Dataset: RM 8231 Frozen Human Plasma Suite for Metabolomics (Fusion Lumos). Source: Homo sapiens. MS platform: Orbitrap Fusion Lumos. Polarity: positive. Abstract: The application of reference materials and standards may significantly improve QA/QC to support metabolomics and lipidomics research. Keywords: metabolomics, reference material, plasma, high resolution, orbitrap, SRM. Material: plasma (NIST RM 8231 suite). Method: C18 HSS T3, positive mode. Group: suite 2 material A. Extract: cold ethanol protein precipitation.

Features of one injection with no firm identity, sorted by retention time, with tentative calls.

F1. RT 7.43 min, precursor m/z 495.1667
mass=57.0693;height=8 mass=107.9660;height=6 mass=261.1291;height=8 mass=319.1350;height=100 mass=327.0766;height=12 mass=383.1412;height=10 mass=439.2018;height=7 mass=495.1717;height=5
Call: Losses from the precursor: C6H8O6 to 319.1350. Small ions: 57.0693 C4H9+.

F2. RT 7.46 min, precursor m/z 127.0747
mass=53.0382;height=82 [C4H5+ loss of C3H6O2] mass=55.0174;height=100 [C3H3O+ loss of C4H8O] mass=55.0538;height=12 [C4H7+ loss of C3H4O2] mass=57.0331;height=14 [C3H5O+ loss of C4H6O] mass=60.9860;height=7 mass=62.9285;height=57 mass=69.0329;height=7 [C4H5O+ loss of C3H6O] mass=71.0485;height=30 [C4H7O+ loss of C3H4O] mass=78.9965;height=7 mass=79.0535;height=11 [C6H7+ loss of CH4O2] mass=81.0328;height=45 [C5H5O+ loss of C2H6O] mass=81.0692;height=22 [C6H9+ loss of CH2O2] mass=83.0120;height=7 [C4H3O2+ loss of C3H8] mass=85.0277;height=6 [C4H5O2+ loss of C3H6] mass=85.0502;height=7 mass=97.0068;height=13 mass=99.0025;height=27 mass=99.0432;height=14 [C5H7O2+ loss of C2H4] mass=109.0275;height=31 mass=111.0222;height=10 mass=113.0180;height=39 mass=127.0739;height=22 [C7H11O2+ precursor]
Call: C7H11O2+; most likely C7H10O2 as [M+H]+. No structure assigned. (p = 0.74)

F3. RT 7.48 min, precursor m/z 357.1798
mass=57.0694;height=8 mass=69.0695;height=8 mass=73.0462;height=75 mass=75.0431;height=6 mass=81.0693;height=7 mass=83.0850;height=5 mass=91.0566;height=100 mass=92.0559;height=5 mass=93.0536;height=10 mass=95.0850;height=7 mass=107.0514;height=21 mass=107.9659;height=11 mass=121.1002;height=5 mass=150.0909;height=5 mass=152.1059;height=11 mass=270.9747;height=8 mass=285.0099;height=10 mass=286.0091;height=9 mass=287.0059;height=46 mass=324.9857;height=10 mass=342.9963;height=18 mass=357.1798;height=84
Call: Small ions: 152.1059 C9H14NO+, 95.0850 C7H11+, 93.0536 C3H9O3+, 81.0693 C6H9+, 75.0431 C3H7O2+, 69.0695 C5H9+, 57.0694 C4H9+.

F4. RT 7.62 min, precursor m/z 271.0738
mass=55.0538;height=14 [C4H7+] mass=56.9643;height=7 mass=57.0331;height=6 [C3H5O+] mass=57.0694;height=30 [C4H9+] mass=69.0693;height=16 [C5H9+] mass=71.0849;height=14 [C5H11+ loss of C6H4N2O4S] mass=73.0642;height=6 [C4H9O+ loss of C7H6N2O3S] mass=81.0692;height=16 [C6H9+ loss of C5H6N2O4S] mass=83.0849;height=10 [C6H11+ loss of C5H4N2O4S] mass=84.9590;height=25 mass=95.0847;height=18 [C7H11+ loss of C4H4N2O4S] mass=99.0799;height=6 [C6H11O+ loss of C5H4N2O3S] mass=103.0746;height=9 [C5H11O2+ loss of C6H4N2O2S] mass=107.0853;height=8 [C8H11+ loss of C3H4N2O4S] mass=109.1004;height=7 [C8H13+ loss of C3H2N2O4S] mass=117.0899;height=6 mass=135.1159;height=6 [C10H15+ loss of CN2O4S] mass=140.0156;height=100 [C6H6NOS+ loss of C5H9NO3] mass=166.0312;height=19 [C8H8NOS+ loss of C3H7NO3] mass=182.0257;height=20 [C8H8NO2S+ loss of C3H7NO2] mass=188.2399;height=5 mass=208.0410;height=13 [C10H10NO2S+ loss of CH5NO2]
Call: [M+H]+ of C11H14N2O4S; a weak lead is 3-(Cystein-S-yl)paracetamol, CC(=O)Nc1ccc(O)c(SCC(N)C(=O)O)c1 or something close to it. Likely class: Carboxylic acids and derivatives. (p = 0.52).
Ranked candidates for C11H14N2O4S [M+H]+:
  3-(Cystein-S-yl)paracetamol, CC(=O)Nc1ccc(O)c(SCC(N)C(=O)O)c1 0.33
  CC(=O)Nc1ccc(O)cc1SCC(N)C(=O)O 0.06
  other 0.61

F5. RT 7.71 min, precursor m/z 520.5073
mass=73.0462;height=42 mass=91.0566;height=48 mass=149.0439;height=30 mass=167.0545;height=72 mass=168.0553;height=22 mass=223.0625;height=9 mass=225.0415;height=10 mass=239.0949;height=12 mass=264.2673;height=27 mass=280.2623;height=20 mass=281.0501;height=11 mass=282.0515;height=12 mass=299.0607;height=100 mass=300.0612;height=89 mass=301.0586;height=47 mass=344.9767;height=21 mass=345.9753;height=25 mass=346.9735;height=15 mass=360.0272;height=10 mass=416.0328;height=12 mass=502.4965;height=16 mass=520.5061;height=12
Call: Losses from the precursor: H2O to 502.4965.

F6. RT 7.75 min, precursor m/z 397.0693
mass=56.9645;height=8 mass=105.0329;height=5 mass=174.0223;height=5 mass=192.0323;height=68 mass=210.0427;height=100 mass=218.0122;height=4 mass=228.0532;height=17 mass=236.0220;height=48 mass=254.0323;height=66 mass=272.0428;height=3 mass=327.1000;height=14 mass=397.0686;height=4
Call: Candidate ion formulas, none certain: C18H19Cl2N2O4+ (87% of fragment height).

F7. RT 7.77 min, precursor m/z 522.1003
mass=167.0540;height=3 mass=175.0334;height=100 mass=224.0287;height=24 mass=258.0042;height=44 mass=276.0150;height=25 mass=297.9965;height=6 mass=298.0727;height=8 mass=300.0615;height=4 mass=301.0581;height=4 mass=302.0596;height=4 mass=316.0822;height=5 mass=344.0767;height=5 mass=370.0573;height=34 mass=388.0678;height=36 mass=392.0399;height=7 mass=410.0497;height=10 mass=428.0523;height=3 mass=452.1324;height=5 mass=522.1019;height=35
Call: Candidate ion formulas, none certain: C18H24N3O13S+ (94% of fragment height).

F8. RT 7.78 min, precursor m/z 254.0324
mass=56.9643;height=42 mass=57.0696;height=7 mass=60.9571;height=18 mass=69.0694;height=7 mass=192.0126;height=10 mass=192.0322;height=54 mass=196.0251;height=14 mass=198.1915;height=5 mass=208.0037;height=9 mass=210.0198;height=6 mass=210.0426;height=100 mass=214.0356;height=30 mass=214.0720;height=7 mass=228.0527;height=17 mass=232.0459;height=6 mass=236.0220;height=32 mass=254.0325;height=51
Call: Reads as calcium adduct ion (CaC10H11N2O2Na+). (p = 0.61)

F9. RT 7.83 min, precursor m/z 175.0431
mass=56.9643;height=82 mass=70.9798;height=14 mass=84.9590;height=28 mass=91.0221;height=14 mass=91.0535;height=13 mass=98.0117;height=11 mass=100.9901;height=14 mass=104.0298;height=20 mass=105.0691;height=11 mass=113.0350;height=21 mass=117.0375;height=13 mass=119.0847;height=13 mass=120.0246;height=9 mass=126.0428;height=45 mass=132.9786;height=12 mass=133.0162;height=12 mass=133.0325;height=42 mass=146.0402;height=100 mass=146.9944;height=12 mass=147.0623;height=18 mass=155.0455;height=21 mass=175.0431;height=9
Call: Losses from the precursor: C2H2O to 133.0325.

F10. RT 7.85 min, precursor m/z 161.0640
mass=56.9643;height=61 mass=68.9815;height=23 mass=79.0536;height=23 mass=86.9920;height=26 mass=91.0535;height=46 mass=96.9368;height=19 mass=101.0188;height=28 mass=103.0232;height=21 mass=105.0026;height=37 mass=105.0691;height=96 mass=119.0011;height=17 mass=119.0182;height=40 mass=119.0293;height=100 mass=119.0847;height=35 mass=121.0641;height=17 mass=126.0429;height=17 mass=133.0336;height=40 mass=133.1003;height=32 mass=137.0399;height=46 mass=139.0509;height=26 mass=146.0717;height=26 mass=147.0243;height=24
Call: Not annotated.

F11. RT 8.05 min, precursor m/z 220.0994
mass=73.0641;height=100 [C4H9O+ loss of C5H9NO2S] mass=74.9929;height=4 mass=84.9590;height=14 mass=88.0753;height=5 [C4H10NO+ loss of C5H8O2S] mass=93.0690;height=6 [C7H9+ loss of C2H9NO3S] mass=99.9531;height=5 mass=148.0417;height=7 [C5H10NO2S+ loss of C4H8O] mass=204.1455;height=9
Call: Tentative composition C9H18NO3S+. (p = 0.53)

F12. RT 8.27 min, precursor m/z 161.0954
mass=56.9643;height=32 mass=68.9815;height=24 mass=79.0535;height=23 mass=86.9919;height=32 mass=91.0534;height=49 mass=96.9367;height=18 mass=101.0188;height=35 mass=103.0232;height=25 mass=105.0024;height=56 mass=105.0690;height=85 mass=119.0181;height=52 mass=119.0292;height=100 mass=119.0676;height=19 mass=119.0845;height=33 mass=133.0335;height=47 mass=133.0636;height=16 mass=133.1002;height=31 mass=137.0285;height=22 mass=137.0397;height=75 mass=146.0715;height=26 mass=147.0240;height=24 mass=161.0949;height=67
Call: Composition C11H13O+; not identified further. Some main peaks are unassigned, so the spectrum may be mixed.

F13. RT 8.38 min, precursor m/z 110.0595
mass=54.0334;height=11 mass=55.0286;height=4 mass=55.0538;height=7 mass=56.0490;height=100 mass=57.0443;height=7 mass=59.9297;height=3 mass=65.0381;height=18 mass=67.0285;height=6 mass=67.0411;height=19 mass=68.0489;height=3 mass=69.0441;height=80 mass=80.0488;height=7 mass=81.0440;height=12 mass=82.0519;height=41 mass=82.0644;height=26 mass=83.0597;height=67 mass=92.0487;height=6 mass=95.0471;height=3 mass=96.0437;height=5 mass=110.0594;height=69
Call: C6H8NO+; most likely C6H7NO as [M+H]+. No structure assigned.

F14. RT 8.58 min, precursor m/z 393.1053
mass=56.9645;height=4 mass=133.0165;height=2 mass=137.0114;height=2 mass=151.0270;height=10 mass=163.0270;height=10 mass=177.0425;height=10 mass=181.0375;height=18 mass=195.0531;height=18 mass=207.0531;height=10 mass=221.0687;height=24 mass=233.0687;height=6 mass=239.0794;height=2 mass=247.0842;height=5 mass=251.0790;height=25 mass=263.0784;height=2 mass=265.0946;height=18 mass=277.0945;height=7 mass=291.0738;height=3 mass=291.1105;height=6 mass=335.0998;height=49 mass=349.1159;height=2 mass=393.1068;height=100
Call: Likely metal adduct ion. (p = 0.66)

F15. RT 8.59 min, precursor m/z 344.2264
mass=84.9591;height=10 mass=89.0589;height=100 [C4H9O2+ (*CCOCCO)] mass=90.0623;height=34 mass=91.0565;height=8 mass=133.0848;height=30 [C6H13O3+ (*CCOCCOCCO)] mass=134.0884;height=25 mass=177.1107;height=8 [C8H17O4+ (*CCOCCOCCOCCO)] mass=291.8355;height=5 mass=326.9673;height=10 mass=328.2036;height=5 mass=330.9632;height=6
Call: Likely heptaethylene glycol, OCCOCCOCCOCCOCCOCCOCCO (C14H30O8, [M+NH4]+). Likely class: Organooxygen compounds. (p = 0.80).
Ranked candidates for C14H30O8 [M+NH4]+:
  heptaethylene glycol, OCCOCCOCCOCCOCCOCCOCCO 0.80
  other 0.20

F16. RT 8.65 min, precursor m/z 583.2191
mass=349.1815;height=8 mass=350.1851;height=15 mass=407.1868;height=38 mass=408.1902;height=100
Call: Losses from the precursor: C6H8O6 to 407.1868. Candidate ion formulas, none certain: C28H39O11S+ (100% of fragment height).

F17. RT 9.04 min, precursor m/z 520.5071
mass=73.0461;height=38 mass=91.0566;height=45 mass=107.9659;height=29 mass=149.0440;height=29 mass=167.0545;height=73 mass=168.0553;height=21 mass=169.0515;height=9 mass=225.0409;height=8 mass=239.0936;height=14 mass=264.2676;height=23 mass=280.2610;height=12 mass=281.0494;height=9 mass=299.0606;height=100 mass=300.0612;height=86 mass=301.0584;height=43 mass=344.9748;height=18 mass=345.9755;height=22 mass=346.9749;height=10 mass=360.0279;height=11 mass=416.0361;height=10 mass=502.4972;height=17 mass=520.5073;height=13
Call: No annotation.

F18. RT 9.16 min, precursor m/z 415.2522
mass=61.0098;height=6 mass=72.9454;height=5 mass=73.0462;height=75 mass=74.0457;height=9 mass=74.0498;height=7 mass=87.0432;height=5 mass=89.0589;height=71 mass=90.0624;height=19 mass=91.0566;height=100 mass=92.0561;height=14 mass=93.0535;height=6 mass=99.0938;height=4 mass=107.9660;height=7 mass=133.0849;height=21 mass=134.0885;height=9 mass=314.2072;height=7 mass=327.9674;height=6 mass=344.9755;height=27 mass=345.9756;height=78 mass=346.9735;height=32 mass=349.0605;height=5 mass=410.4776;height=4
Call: Composition C18H39O10+; not identified further. Some main peaks are unassigned, so the spectrum may be mixed.

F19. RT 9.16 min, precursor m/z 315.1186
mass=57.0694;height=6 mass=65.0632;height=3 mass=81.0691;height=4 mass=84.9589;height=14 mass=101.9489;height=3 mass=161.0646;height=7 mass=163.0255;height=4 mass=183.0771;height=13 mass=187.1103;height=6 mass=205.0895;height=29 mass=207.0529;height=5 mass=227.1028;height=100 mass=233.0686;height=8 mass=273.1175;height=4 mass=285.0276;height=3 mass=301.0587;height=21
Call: Losses from the precursor: C5H8O4 to 183.0771. Small ions: 57.0694 C4H9+.

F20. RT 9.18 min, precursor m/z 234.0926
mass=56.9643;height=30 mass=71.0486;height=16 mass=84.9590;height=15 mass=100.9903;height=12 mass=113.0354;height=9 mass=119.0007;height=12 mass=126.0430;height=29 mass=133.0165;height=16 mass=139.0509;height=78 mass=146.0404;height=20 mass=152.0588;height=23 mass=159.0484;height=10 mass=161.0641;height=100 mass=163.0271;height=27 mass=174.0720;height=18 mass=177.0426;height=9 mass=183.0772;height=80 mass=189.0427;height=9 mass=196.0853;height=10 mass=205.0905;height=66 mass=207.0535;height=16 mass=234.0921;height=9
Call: Losses from the precursor: C2H4O2 to 174.0720. Small ions: 71.0486 C4H7O+.

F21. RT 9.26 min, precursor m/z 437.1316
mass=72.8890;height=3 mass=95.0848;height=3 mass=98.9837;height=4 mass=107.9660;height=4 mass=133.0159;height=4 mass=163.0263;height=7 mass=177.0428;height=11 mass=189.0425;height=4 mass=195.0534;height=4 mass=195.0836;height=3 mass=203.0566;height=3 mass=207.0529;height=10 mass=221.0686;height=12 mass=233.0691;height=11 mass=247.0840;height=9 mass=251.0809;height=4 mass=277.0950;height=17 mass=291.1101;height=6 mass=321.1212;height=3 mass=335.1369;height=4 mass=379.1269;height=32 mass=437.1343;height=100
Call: Likely metal adduct ion. (p = 0.59)

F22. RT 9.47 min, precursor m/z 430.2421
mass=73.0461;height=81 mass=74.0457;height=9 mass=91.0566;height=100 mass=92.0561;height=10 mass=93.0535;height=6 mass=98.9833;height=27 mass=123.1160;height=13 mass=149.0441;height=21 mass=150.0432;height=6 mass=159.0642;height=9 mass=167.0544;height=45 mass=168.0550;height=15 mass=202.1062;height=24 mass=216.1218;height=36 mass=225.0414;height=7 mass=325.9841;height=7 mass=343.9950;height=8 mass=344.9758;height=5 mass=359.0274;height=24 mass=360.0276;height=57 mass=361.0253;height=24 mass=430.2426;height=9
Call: Likely metal adduct ion. (p = 0.78)
